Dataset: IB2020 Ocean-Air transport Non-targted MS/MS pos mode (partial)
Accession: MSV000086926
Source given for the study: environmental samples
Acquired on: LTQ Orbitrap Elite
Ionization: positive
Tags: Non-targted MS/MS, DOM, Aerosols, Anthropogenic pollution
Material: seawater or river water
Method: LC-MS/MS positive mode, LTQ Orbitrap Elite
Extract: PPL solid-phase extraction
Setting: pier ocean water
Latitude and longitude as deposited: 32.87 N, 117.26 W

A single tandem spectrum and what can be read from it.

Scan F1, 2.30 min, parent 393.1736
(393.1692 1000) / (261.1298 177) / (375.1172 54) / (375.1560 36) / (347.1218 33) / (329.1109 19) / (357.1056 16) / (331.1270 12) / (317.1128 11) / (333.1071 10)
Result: Tentative composition C15H30NaO10+. A better scan would help confirm this. (p = 0.74).
Assigned peaks: m/z 261.1298 C10H22NaO6+; m/z 393.1692 C15H30NaO10+ (precursor)
